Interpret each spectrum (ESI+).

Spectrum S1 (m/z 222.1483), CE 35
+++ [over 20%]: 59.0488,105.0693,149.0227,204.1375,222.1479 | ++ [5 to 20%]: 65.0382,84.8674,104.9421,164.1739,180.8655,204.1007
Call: Tentative composition C13H20NO2+. RT = 2.2 min

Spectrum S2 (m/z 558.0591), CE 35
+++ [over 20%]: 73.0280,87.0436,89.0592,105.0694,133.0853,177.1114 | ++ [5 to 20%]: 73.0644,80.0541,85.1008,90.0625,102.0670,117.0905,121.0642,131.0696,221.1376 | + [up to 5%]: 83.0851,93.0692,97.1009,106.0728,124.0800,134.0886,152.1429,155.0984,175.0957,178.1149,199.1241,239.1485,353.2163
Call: Tentative formulas, best first: C14H24NO20S+ 0.73. If C14H24NO20S+: main product ions: 221.1376 C10H21O5+, 177.1114 C8H17O4+, 175.0957 C8H15O4+, 133.0853 C6H13O3+, 131.0696 C6H11O3+, 121.0642 C8H9O+, 117.0905 C6H13O2+, 105.0694 C8H9+, 97.1009 C7H13+, 89.0592 C4H9O2+, 87.0436 C4H7O2+, 85.1008 C6H13+, 73.0644 C4H9O+, 73.0280 C3H5O2+. RT = 2.1 min

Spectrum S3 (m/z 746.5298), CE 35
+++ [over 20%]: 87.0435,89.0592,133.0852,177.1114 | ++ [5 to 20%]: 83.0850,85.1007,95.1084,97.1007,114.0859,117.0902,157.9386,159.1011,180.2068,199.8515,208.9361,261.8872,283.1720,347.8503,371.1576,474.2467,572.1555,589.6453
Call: No confident match or formula. RT = 2.1 min

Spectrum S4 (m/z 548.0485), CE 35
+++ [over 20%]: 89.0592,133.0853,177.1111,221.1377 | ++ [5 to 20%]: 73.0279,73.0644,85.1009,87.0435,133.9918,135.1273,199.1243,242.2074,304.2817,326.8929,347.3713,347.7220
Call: Unknown. The spectrum may be mixed. RT = 2.1 min

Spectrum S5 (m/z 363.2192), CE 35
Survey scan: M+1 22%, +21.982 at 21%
+++ [over 20%]: 71.0851 [C5H11+],73.0280 [C3H5O2+],85.1007 [C6H13+],104.9999 [C3H5O2S+] | ++ [5 to 20%]: 77.0052 [C2H5OS+],177.0207 [C6H9O4S+] | + [up to 5%]: 85.0127,99.1164,101.0440,125.8484,154.0514,230.2195,306.0690,345.2079
Call: Tentative composition C18H35O5S+. Estimated probability 0.80. RT = 2.1 min.
Possible structures for C18H34O5S [M+H]+ (probability): 17% CCCCCCCCCCCCOC(=O)CCS(=O)CCC(=O)O (in silico); 83% none of these

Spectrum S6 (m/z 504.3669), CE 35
+++ [over 20%]: 73.0281 [C3H5O2+],87.0436 [C4H7O2+],89.0592,133.0854,177.1110,204.1575 [C10H22NO3+],218.2435,286.8509,313.2715 [C19H37O3+],403.9297
Call: Tentative composition C30H50NO5+. Estimated probability 0.75. RT = 2.1 min

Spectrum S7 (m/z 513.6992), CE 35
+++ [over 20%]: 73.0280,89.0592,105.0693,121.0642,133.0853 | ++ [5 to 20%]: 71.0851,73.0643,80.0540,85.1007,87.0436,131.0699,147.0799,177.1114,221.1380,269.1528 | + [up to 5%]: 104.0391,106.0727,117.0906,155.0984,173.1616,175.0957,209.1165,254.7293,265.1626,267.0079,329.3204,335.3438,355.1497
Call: No confident match or formula. The spectrum may be mixed. RT = 2.1 min

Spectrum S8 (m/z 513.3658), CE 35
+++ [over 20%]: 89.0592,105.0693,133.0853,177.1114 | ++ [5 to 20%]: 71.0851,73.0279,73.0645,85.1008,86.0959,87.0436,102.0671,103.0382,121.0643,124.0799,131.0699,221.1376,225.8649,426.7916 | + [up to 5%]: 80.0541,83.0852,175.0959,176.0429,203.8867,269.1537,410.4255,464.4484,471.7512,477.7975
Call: No annotation. RT = 2.1 min

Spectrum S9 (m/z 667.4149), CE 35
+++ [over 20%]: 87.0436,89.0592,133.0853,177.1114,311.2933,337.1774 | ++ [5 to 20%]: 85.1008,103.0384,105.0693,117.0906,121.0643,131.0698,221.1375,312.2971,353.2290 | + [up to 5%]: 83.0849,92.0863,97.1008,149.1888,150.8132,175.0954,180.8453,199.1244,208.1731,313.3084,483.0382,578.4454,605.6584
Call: Tentative formulas, best first: C38H60NaO8+ 0.23. The spectrum may be mixed. RT = 2.2 min

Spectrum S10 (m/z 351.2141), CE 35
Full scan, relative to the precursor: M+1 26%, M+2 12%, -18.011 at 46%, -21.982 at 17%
+++ [over 20%]: 351.2134 [C20H31O5+ precursor] | ++ [5 to 20%]: 79.0538 [C6H7+],107.0487 [C7H7O+] | + [up to 5%]: 67.0537 [C5H7+],93.0694 [C7H9+],121.0644 [C8H9O+],122.0957,131.0848 [C10H11+],149.0588 [C9H9O2+],151.1111 [C10H15O+],159.0799 [C11H11O+],245.8962,247.0798,315.8135
Call: Ion formula C20H31O5+; adduct and structure open. This scan alone may not settle the call. Estimated probability 0.95. RT = 2.2 min

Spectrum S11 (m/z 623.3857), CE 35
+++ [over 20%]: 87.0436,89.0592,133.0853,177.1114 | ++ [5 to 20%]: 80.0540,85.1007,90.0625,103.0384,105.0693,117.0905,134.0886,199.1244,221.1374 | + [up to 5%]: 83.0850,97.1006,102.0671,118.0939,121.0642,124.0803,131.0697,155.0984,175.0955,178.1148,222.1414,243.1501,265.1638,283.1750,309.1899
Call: Unassigned. The spectrum may be mixed. RT = 2.2 min

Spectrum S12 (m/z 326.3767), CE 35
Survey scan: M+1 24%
+++ [over 20%]: 326.3769 [C22H48N+ precursor] | ++ [5 to 20%]: 186.2209 [C12H28N+] | + [up to 5%]: 71.0852 [C5H11+],85.1008 [C6H13+],184.2053 [C12H26N+]
Call: Tentatively Didecyl-dimethylammonium, CCCCCCCCCC[N+](C)(C)CCCCCCCCCC or a related isomer (C22H48N, [M]+). Likely class: Organonitrogen compounds. Estimated probability 0.60. RT = 2.2 min.
Possible structures for C22H48N [M]+ (probability): 60% Didecyl-dimethylammonium, CCCCCCCCCC[N+](C)(C)CCCCCCCCCC; 40% none of these

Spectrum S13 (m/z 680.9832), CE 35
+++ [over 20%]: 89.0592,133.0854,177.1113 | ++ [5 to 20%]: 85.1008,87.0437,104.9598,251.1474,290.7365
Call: Unassigned. The spectrum may be mixed. RT = 2.0 min

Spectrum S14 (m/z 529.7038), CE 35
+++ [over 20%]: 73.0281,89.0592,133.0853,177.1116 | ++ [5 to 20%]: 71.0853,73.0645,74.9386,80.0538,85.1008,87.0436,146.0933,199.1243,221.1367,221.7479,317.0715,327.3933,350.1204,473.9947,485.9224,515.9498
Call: Unknown. RT = 2.2 min

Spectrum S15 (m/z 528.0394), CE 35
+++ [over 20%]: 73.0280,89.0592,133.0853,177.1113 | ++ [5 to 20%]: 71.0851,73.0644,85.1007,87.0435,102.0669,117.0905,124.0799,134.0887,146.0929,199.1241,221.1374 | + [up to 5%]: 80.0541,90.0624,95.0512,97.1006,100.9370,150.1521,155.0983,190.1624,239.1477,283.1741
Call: No annotation. The spectrum may be mixed. RT = 2.1 min

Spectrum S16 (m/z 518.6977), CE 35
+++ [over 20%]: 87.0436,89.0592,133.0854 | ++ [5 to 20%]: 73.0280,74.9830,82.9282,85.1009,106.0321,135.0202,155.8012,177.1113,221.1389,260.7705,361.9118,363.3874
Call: Unknown. The spectrum may be mixed. RT = 2.1 min

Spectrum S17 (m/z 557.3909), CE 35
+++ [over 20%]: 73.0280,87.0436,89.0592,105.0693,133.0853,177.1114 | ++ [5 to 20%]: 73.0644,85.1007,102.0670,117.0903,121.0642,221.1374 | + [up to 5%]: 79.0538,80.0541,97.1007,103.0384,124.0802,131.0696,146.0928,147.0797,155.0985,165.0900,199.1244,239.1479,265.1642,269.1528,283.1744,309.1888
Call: Likely multiply charged ion. Another ion of the same compound would help confirm this. Estimated probability 0.90. The spectrum may be mixed. RT = 2.1 min

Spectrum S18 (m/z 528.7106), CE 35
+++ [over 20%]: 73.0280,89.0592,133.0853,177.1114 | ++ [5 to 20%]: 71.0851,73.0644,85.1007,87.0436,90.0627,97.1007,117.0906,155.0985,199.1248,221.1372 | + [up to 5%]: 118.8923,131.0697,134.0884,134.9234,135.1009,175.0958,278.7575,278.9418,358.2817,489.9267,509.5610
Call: Unassigned. The spectrum may be mixed. RT = 2.1 min

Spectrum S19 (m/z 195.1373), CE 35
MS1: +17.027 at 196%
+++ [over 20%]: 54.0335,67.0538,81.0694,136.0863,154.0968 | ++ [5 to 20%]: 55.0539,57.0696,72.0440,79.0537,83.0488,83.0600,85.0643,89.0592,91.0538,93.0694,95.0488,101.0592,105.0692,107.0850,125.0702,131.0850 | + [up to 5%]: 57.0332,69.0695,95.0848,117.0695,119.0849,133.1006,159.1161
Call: Ion C12H19O2+, likely [M+H]+ of C12H18O2; structure open. Some main peaks are unassigned, so the spectrum may be mixed. RT = 2.2 min

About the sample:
Organism: Homo sapiens
Mass spectrometer: Obitrap ID-X Tribrid
Sample metadata: material: tibial bone; clinical group: deceased body donor; time: 2-10 days (fresh, pre-placement); decomposition stage: Fresh; method: HILIC, positive ESI, metabolomics
Dataset: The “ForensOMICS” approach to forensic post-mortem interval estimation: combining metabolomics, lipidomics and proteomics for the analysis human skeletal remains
